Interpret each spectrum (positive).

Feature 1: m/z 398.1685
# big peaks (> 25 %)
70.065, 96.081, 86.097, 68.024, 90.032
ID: [M+K]+ of C16H29N3O6; a weak lead is Glu-Ile-Val, CCC(C)C(NC(=O)C(N)CCC(=O)O)C(=O)NC(C(=O)O)C(C)C or something close to it. Another ion of the same compound would help confirm this. Confidence 0.51. Elutes at 382 s. Energy setting: 50.
Fragment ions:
- m/z 70.065 C4H8N+
- m/z 86.097 C5H12N+
- m/z 96.081 C6H10N+

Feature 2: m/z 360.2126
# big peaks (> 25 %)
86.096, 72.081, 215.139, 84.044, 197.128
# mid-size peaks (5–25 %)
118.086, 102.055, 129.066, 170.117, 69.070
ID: [M+H]+ of C16H29N3O6; a weak lead is Glu-Ile-Val, CCC(C)C(NC(=O)C(N)CCC(=O)O)C(=O)NC(C(=O)O)C(C)C or something close to it. Class: Polypeptides. Confidence 0.51. Elutes at 383 s. Energy setting: 50.
Fragment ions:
- m/z 69.070 C5H9+
- m/z 72.081 C4H10N+
- m/z 84.044 C4H6NO+
- m/z 86.096 C5H12N+
- m/z 102.055 C4H8NO2+
- m/z 118.086 C5H12NO2+
- m/z 129.066 C5H9N2O2+
- m/z 170.117 C9H16NO2+ (loss of C7H14N2O4)
- m/z 197.128 C10H17N2O2+ (loss of C6H13NO4)
- m/z 215.139 C10H19N2O3+ (loss of C6H11NO3)
Ranked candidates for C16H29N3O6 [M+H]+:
- Glu-Ile-Val, CCC(C)C(NC(=O)C(N)CCC(=O)O)C(=O)NC(C(=O)O)C(C)C 0.34
- Glu-Leu-Val, CC(C)CC(NC(=O)C(N)CCC(=O)O)C(=O)NC(C(=O)O)C(C)C 0.09
- something else 0.57

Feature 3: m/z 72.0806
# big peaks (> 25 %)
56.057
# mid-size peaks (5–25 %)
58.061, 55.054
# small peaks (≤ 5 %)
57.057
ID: Ion formula probably C4H10N+. This scan alone may not settle the call. Some main peaks are unassigned, so the spectrum may be mixed. Elutes at 388 s. Energy setting: 50.

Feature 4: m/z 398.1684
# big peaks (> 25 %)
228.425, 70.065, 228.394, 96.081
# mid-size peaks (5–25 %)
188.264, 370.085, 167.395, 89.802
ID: The ion is C16H29KN3O6+. Another ion of the same compound would help confirm this. Some main peaks are unassigned, so the spectrum may be mixed. Elutes at 387 s. Energy setting: 50.

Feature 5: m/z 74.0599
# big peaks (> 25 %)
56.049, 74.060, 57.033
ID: The ion is C3H8NO+. May be an in-source fragment. Confidence 1.00. Elutes at 384 s. Energy setting: 50.
Fragment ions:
- m/z 56.049 C3H6N+ (loss of H2O)
- m/z 57.033 C3H5O+ (loss of NH3)
- m/z 74.060 C3H8NO+ (precursor)

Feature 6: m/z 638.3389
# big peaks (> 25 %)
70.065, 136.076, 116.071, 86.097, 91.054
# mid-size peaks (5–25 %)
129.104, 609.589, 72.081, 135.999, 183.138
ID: Fragments with one fitting formula: 136.076 C8H10NO+, 116.071 C5H10NO2+, 91.054 C7H7+, 86.097 C5H12N+, 72.081 C4H10N+, 70.065 C4H8N+. Commonly read as 136.076 (tyrosine immonium), 91.054 (benzyl or tropylium), 86.097 (leucine or isoleucine immonium), though other structures fit. Tentative formulas, best first: C29H52NO14+ (71% of fragment height). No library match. Elutes at 383 s. Energy setting: 50.

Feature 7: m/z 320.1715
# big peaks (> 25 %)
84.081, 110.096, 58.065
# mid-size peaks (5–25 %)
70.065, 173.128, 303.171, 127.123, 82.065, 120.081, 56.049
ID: C15H22N5O3+; most likely C15H21N5O3 as [M+H]+. No structure assigned. This scan alone may not settle the call. Confidence 0.92. The spectrum may be mixed. Elutes at 389 s. Energy setting: 50.
Fragment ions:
- m/z 56.049 C3H6N+
- m/z 58.065 C3H8N+
- m/z 70.065 C4H8N+
- m/z 82.065 C5H8N+
- m/z 84.081 C5H10N+
- m/z 110.096 C7H12N+
- m/z 120.081 C8H10N+
- m/z 127.123 C7H15N2+ (loss of C8H7N3O3)
- m/z 173.128 C8H17N2O2+ (loss of C7H5N3O)
Ranked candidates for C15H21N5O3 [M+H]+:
- N=C(N)NCCCC1NC(=O)C(Cc2ccc(O)cc2)NC1=O 0.39
- something else 0.61

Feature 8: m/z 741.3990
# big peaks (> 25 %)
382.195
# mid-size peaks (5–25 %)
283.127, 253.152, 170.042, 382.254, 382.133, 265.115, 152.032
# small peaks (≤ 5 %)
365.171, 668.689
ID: Ion formula probably C32H58N6NaO12+. Confidence 0.78. Elutes at 383 s. Energy setting: 50.
Fragment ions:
- m/z 152.032 C5H7NNaO3+
- m/z 170.042 C5H9NNaO4+
- m/z 253.152 C11H22N2NaO3+
- m/z 265.115 C11H18N2NaO4+
- m/z 283.127 C12H16N6NaO+
- m/z 382.195 C16H29N3NaO6+
- m/z 382.254 C16H36N3O7+

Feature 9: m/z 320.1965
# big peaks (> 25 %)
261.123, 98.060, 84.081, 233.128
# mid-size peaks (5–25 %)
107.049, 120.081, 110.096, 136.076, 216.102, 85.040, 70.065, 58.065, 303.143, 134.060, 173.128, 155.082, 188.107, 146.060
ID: C17H26N3O3+; most likely C17H25N3O3 as [M+H]+. No structure assigned. Class: Carboxylic acids and derivatives. This scan alone may not settle the call. Confidence 0.89. The spectrum may be mixed. Elutes at 383 s. Energy setting: 50.
Fragment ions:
- m/z 58.065 C3H8N+
- m/z 70.065 C4H8N+
- m/z 84.081 C5H10N+
- m/z 85.040 C3H5N2O+
- m/z 98.060 C5H8NO+
- m/z 107.049 C7H7O+
- m/z 110.096 C7H12N+
- m/z 120.081 C8H10N+
- m/z 134.060 C8H8NO+ (loss of C9H18N2O2)
- m/z 136.076 C8H10NO+ (loss of C9H16N2O2)
- m/z 146.060 C9H8NO+ (loss of C8H18N2O2)
- m/z 155.082 C7H11N2O2+ (loss of C10H15NO)
- m/z 173.128 C8H17N2O2+ (loss of C9H9NO)
- m/z 188.107 C12H14NO+ (loss of C5H12N2O2)
- m/z 216.102 C13H14NO2+ (loss of C4H12N2O)
- m/z 233.128 C13H17N2O2+ (loss of C4H9NO)
- m/z 261.123 C14H17N2O3+ (loss of C3H9N)

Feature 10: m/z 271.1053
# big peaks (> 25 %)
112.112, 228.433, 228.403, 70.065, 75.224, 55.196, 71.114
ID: The ion is C10H20KN2O4+. Another ion of the same compound would help confirm this. Some main peaks are unassigned, so the spectrum may be mixed. Elutes at 386 s. Energy setting: 50.

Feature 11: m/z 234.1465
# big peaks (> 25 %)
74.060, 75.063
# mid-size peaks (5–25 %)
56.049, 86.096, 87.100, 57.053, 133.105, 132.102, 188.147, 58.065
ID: Fragments with one fitting formula: 132.102 C6H14NO2+, 86.096 C5H12N+, 74.060 C3H8NO+, 58.065 C3H8N+, 56.049 C3H6N+. Commonly read as 86.096 (leucine or isoleucine immonium), though other structures fit. No confident formula. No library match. The spectrum may be mixed. Elutes at 383 s. Energy setting: 50.

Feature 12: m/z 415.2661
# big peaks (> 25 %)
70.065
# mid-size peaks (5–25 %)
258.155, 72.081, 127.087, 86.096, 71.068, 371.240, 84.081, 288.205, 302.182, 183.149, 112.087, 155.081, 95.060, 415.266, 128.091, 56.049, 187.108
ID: Fragments with one fitting formula: 155.081 C7H11N2O2+, 127.087 C6H11N2O+, 112.087 C5H10N3+, 86.096 C5H12N+, 84.081 C5H10N+, 72.081 C4H10N+, 70.065 C4H8N+, 56.049 C3H6N+. Commonly read as 70.065 (proline immonium), though other structures fit. Tentative formulas, best first: C18H35N6O5+ (73% of fragment height). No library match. The spectrum may be mixed. Elutes at 385 s. Energy setting: 50.

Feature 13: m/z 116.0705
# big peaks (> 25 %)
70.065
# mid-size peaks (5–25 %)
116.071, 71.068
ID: The ion is C5H10NO2+. Class: Carboxylic acids and derivatives. May be an in-source fragment. Confidence 1.00. Elutes at 386 s. Energy setting: 50.
Fragment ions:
- m/z 70.065 C4H8N+ (loss of CH2O2)
- m/z 116.071 C5H10NO2+ (precursor)

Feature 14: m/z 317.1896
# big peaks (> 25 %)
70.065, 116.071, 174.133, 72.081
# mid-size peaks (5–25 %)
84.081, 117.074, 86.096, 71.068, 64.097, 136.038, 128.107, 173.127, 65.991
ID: C14H26N3O5+; most likely C14H25N3O5 as [M+H]+. No structure assigned. The selected precursor is its M+1 isotope peak. Confidence 0.73. Elutes at 388 s. Energy setting: 50.

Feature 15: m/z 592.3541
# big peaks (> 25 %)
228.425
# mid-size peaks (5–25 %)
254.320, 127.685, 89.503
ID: Ion formula probably C26H50N5O10+. Another ion of the same compound would help confirm this. Some main peaks are unassigned, so the spectrum may be mixed. Elutes at 385 s. Energy setting: 50.

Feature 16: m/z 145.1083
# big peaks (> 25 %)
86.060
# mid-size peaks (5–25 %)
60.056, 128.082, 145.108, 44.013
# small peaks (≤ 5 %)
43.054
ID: [M+H]+ of C5H12N4O, probably 4-guanidinobutanamide, NC(=O)CCCN=C(N)N. Confidence 0.82. Elutes at 383 s. Energy setting: 50.
Fragment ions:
- m/z 43.054 C3H7+ (loss of C2H6N4O)
- m/z 44.013 CH2NO+ (loss of C4H11N3)
- m/z 86.060 C4H8NO+ (loss of CH5N3)
- m/z 128.082 C5H10N3O+ (loss of NH3)
- m/z 145.108 C5H13N4O+ (precursor)
Ranked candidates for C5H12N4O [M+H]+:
- 4-guanidinobutanamide, NC(=O)CCCN=C(N)N 0.82
- something else 0.18

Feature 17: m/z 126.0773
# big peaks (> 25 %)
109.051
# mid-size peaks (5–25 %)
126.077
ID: C4H8N5+; most likely C4H7N5 as [M+H]+. No structure assigned. Class: Azoles. Confidence 0.86. Elutes at 384 s. Energy setting: 50.
Fragment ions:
- m/z 109.051 C4H5N4+ (loss of NH3)
- m/z 126.077 C4H8N5+ (precursor)
Ranked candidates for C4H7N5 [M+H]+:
- 4-amino-1H-imidazole-5-carboximidamide, N=C(N)c1[nH]cnc1N 0.45
- something else 0.55

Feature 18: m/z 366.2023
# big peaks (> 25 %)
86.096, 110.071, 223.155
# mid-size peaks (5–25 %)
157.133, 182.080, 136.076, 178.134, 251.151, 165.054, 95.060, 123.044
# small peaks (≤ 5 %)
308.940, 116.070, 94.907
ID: [M+H]+ of C18H27N3O5; a weak lead is Ile-Ala-Tyr, CCC(C)C(N)C(=O)NC(C)C(=O)NC(Cc1ccc(O)cc1)C(=O)O or something close to it. Class: Polypeptides. Confidence 0.52. Elutes at 385 s. Energy setting: 50.
Fragment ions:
- m/z 86.096 C5H12N+
- m/z 95.060 C5H7N2+
- m/z 110.071 C5H8N3+
- m/z 116.070 C5H10NO2+
- m/z 123.044 C7H7O2+
- m/z 136.076 C8H10NO+
- m/z 157.133 C8H17N2O+
- m/z 165.054 C9H9O3+
- m/z 178.134 C10H16N3+ (loss of C8H12O5)
- m/z 182.080 C9H12NO3+ (loss of C9H16N2O2)
- m/z 251.151 C14H21NO3+•
Ranked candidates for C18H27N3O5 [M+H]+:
- Leu-Ala-Tyr, CC(C)CC(N)C(=O)NC(C)C(=O)NC(Cc1ccc(O)cc1)C(=O)O 0.16
- Ile-Ala-Tyr, CCC(C)C(N)C(=O)NC(C)C(=O)NC(Cc1ccc(O)cc1)C(=O)O 0.10
- something else 0.74

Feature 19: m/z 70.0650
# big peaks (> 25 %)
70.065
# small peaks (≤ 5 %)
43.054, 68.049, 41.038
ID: The ion is C4H8N+. Confidence 0.99. Elutes at 384 s. Energy setting: 50.
Fragment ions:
- m/z 41.038 C3H5+ (loss of CH3N)
- m/z 43.054 C3H7+ (loss of HCN)
- m/z 70.065 C4H8N+ (precursor)

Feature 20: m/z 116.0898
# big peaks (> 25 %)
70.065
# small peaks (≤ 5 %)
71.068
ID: The ion is C5H11N2O+. Class: Carboxylic acids and derivatives. The selected precursor is its M+1 isotope peak. Confidence 0.98. The spectrum may be mixed. Elutes at 382 s. Energy setting: 50.

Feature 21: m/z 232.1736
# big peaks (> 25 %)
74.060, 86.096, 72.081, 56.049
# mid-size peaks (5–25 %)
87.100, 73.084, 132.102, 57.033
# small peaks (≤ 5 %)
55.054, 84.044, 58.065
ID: [M+H]+ of C11H22N2O3; a weak lead is H-Ile-Val-OH, CCC(C)C(N)C(=O)NC(C(=O)O)C(C)C or something close to it. Class: Carboxylic acids and derivatives. The selected precursor is its M+1 isotope peak. Confidence 0.63. Elutes at 385 s. Energy setting: 50.

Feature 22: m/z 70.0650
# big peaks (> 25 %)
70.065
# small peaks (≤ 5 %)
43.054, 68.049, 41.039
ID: The ion is C4H8N+. Confidence 0.99. Elutes at 388 s. Energy setting: 50.
Fragment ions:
- m/z 41.039 C3H5+ (loss of CH3N)
- m/z 43.054 C3H7+ (loss of HCN)
- m/z 70.065 C4H8N+ (precursor)

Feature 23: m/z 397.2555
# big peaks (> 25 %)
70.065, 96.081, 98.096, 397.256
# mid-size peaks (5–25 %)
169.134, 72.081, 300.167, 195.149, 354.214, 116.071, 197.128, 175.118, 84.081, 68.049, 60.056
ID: Ion formula probably C18H33N6O4+. Confidence 0.53. Elutes at 386 s. Energy setting: 50.
Fragment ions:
- m/z 68.049 C4H6N+
- m/z 70.065 C4H8N+
- m/z 72.081 C4H10N+
- m/z 84.081 C5H10N+
- m/z 96.081 C6H10N+
- m/z 98.096 C6H12N+
- m/z 116.071 C5H10NO2+
- m/z 169.134 C9H17N2O+
- m/z 175.118 C6H15N4O2+
- m/z 195.149 C11H19N2O+
- m/z 197.128 C10H17N2O2+
- m/z 300.167 C12H22N5O4+ (loss of C6H11N)
- m/z 354.214 C16H28N5O4+ (loss of C2H5N)
- m/z 397.256 C18H33N6O4+ (precursor)

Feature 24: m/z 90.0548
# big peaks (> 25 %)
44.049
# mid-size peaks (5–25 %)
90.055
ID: Tentatively Alanine, CC(N)C(=O)O (C3H7NO2, [M+H]+). Class: Carboxylic acids and derivatives. Confidence 0.51. Elutes at 389 s. Energy setting: 50.
Fragment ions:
- m/z 44.049 C2H6N+ (loss of CH2O2)
- m/z 90.055 C3H8NO2+ (precursor)
Ranked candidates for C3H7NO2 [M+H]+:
- Alanine, CC(N)C(=O)O 0.51
- Sarcosine, CNCC(=O)O 0.13
- something else 0.36

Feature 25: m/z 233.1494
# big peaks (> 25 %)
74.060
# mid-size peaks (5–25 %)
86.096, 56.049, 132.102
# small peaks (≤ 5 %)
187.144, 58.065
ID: C10H21N2O4+; most likely C10H20N2O4 as [M+H]+. No structure assigned. Class: Carboxylic acids and derivatives. Confidence 0.99. Elutes at 386 s. Energy setting: 50.
Fragment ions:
- m/z 56.049 C3H6N+ (loss of C7H15NO4)
- m/z 58.065 C3H8N+ (loss of C7H13NO4)
- m/z 74.060 C3H8NO+ (loss of C7H13NO3)
- m/z 86.096 C5H12N+ (loss of C5H9NO4)
- m/z 132.102 C6H14NO2+ (loss of C4H7NO2)
- m/z 187.144 C9H19N2O2+ (loss of CH2O2)
Ranked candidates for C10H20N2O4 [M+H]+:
- Threonylleucine, CC(C)CC(NC(=O)C(N)C(C)O)C(=O)O 0.30
- Thr-Ile, CCC(C)C(NC(=O)C(N)C(C)O)C(=O)O 0.10
- something else 0.60

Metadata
Species: Escherichia coli
Instrument: Thermo Orbitrap Exploris 240
Sample metadata: time: 0 h; material: culture supernatant; dose: 4x MIC; strain: clinical isolate
Study: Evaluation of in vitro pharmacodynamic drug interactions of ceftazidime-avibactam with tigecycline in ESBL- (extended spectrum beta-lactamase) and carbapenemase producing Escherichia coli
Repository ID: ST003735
